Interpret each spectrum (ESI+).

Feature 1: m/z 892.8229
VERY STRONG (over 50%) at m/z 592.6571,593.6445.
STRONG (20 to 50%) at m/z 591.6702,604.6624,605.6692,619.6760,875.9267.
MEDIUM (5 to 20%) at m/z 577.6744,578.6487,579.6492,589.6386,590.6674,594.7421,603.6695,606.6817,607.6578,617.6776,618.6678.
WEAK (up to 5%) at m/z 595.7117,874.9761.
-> Best ion formula, uncertain: C56H108NO6+. What was isolated is the M+2 isotope of that ion. RT = 71.6 min

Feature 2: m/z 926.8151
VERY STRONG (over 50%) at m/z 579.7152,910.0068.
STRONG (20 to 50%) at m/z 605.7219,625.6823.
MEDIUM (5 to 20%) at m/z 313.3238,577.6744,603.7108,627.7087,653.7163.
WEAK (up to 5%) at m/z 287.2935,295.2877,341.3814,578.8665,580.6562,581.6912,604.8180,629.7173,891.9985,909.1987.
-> Best ion formula, uncertain: C59H108NO6+. RT = 71.6 min

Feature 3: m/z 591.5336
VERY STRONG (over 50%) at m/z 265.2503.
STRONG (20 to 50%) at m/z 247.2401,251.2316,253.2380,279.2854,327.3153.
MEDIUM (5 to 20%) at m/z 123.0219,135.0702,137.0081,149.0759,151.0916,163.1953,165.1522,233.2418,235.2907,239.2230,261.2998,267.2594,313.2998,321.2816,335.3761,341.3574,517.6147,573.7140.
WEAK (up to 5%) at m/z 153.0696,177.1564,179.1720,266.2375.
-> Best ion formula, uncertain: C38H71O4+. RT = 71.6 min

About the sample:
Species: Papio anubis
MS platform: LTQ Orbitrap Velos (Thermo Scientific)
Material: fetal cardiac tissue
Project: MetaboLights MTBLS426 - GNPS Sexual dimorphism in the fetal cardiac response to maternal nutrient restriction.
